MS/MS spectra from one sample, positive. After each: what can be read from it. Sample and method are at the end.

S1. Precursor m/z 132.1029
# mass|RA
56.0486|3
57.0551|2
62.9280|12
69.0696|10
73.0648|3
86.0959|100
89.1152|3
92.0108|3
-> By mass alone: 86.0959 C5H12N+, 69.0696 C5H9+. Often a marker: 86.0959 (leucine or isoleucine immonium); isomers are possible. RT 1171 s.

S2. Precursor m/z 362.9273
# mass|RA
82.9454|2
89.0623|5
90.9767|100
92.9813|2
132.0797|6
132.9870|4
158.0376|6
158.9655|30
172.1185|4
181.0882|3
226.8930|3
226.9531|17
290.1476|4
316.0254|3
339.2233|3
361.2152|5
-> Probably not a sample metabolite as such: salt cluster ion, C5H5O10Na6+. Confidence 0.94. RT 1172 s.

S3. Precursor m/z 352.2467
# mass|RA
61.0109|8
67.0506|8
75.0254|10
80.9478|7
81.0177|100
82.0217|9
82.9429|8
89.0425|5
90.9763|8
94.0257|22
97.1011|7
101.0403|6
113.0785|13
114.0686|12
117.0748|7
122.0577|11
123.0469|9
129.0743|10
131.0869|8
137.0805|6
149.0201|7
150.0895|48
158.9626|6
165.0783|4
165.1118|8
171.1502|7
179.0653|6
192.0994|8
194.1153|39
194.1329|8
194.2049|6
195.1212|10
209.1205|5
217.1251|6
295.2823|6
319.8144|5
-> C18H35NNaO4+; most likely C18H35NO4 as [M+Na]+. No structure assigned. This scan alone may not settle the call. Confidence 0.70. RT 1175 s.
Candidates for C18H35NO4 [M+Na]+, with the chance of each: CCCCCCCCC1OOC(CCCCCCCC(N)=O)O1 (in silico): 12% | something else: 88%

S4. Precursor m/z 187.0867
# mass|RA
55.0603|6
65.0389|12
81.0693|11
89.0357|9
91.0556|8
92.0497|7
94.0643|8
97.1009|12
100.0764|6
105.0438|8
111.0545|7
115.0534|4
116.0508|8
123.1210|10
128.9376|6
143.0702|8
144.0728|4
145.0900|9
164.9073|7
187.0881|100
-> C11H11N2O+; most likely C11H10N2O as [M+H]+. No structure assigned. RT 1176 s.

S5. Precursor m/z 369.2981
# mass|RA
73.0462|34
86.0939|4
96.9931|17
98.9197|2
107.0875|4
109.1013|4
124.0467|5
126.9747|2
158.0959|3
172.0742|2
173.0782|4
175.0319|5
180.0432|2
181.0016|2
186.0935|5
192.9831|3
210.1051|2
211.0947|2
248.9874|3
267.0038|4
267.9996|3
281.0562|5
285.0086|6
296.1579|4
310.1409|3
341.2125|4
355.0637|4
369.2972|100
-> By mass alone: 158.0959 C11H12N+, 109.1013 C8H13+. RT 1178 s.

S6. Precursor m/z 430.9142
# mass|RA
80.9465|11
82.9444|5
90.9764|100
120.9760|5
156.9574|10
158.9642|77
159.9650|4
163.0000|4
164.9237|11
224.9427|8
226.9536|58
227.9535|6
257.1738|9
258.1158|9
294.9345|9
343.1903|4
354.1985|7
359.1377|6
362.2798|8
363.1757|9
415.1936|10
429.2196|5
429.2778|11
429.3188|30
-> Reads as inorganic or metal-containing ion. Confidence 0.80. RT 1183 s.

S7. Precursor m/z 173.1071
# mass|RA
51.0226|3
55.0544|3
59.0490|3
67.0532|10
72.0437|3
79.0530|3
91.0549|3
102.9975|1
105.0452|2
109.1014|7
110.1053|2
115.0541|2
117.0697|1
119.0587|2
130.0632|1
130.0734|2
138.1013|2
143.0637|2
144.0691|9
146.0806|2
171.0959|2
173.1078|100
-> Mass differences fit C5H8 to 105.0452. Peaks explained: 105.0452 C6H5N2+, 91.0549 C7H7+, 55.0544 C4H7+, 51.0226 C4H3+. Ion formula probably C11H13N2+. RT 1185 s.

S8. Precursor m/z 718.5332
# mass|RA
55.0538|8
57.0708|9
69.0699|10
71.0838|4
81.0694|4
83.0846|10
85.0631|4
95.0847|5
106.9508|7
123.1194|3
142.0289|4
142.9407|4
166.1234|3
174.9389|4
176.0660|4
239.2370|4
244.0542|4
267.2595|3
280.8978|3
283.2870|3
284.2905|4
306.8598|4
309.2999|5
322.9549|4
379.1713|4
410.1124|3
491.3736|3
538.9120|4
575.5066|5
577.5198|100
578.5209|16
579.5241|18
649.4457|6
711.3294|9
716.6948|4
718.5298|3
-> By mass alone: 69.0699 C5H9+, 55.0538 C4H7+. RT 1185 s.

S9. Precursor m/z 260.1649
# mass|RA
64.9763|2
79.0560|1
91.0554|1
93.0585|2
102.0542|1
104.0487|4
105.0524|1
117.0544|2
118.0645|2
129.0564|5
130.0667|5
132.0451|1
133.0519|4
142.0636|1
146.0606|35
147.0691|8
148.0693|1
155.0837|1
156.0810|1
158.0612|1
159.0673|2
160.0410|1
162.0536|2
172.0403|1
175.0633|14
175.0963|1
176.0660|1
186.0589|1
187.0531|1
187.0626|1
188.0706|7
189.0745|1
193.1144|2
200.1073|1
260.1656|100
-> [M+H]+ of C16H21NO2; best candidate, uncertain: 2-heptyl-3-hydroxy-4(1H)-Quinolone, CCCCCCCc1nc2ccccc2c(O)c1O. Likely class: Quinolines and derivatives. This scan alone may not settle the call. Confidence 0.52. RT 1192 s.
Candidates for C16H21NO2 [M+H]+, with the chance of each: 2-heptyl-3-hydroxy-4(1H)-Quinolone, CCCCCCCc1nc2ccccc2c(O)c1O: 52% | something else: 48%

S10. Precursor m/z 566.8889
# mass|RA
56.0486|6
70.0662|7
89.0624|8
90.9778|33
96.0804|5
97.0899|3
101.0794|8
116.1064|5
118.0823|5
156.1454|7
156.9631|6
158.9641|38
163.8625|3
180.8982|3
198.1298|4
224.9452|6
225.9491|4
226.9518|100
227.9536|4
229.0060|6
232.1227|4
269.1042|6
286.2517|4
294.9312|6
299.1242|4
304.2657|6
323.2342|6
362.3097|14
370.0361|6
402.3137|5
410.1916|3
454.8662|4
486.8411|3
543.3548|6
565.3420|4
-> Reads as inorganic or metal-containing ion. This scan alone may not settle the call. Confidence 0.78. RT 1194 s.

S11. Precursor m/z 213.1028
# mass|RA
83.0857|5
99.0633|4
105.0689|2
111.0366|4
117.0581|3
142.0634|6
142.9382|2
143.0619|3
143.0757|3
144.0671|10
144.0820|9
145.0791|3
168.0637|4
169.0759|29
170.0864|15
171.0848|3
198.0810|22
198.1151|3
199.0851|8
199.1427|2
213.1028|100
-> Ion formula C13H13N2O+; adduct and structure open. This scan alone may not settle the call. RT 1196 s.

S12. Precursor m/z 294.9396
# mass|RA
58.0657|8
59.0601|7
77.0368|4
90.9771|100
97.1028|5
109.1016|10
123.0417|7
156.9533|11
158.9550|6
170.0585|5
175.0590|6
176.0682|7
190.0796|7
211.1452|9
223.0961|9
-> By mass alone: 59.0601 C2H7N2+, 58.0657 C3H8N+. RT 1197 s.

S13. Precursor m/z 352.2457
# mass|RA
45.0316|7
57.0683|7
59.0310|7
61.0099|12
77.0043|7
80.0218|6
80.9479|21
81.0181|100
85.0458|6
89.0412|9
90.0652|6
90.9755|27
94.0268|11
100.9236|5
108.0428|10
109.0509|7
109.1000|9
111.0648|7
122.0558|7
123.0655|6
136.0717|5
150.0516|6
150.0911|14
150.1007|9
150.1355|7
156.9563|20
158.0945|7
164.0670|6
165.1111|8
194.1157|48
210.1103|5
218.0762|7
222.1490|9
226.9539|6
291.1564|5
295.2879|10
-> Assigned ions: 194.1157 C9H17NNaO2+, 81.0181 CH5O4+. Ion formula probably C18H35NNaO4+. Confidence 0.62. RT 1201 s.
Candidates for C18H35NO4 [M+Na]+, with the chance of each: CCCCCCCCC1OOC(CCCCCCCC(N)=O)O1 (in silico): 14% | something else: 86%

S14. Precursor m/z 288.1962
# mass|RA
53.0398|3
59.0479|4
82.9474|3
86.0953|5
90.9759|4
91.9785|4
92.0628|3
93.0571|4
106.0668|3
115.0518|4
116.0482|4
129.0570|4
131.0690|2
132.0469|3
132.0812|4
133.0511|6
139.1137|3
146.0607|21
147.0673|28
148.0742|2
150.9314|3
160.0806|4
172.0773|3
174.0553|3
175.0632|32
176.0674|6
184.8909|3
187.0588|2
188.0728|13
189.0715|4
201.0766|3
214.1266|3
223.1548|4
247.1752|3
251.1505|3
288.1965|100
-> Ion formula C18H26NO2+; adduct and structure open. This scan alone may not settle the call. Confidence 0.94. RT 1203 s.

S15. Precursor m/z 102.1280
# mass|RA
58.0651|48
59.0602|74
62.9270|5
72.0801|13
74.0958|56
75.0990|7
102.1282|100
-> Mass differences fit C2H4 to 74.0958. Peaks explained: 74.0958 C4H12N+, 58.0651 C3H8N+. Ion formula C6H16N+; adduct and structure open. Likely class: Organonitrogen compounds. Confidence 1.00. RT 1207 s.

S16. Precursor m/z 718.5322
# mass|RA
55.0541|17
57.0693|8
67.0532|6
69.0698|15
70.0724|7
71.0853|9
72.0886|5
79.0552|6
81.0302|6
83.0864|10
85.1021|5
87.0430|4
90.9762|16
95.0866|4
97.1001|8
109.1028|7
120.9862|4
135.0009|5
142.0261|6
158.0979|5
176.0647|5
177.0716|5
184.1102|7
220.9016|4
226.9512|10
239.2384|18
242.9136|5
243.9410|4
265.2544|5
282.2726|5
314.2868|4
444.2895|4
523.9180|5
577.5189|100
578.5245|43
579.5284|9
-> Ion formula probably C35H76NO13+. The call may need more than this one scan. Some main peaks are unassigned, so the spectrum may be mixed. RT 1211 s.

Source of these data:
Sample origin: Pseudomonas aeruginosa
Mass spectrometer: timsTOF Pro
This injection: method: reversed-phase C18 LC-MS, ESI positive, timsTOF Pro; extract: methanol; medium: LB medium; strain: isolate CH2690; material: bacterial cell pellet; time: grown to OD600 about 2
Data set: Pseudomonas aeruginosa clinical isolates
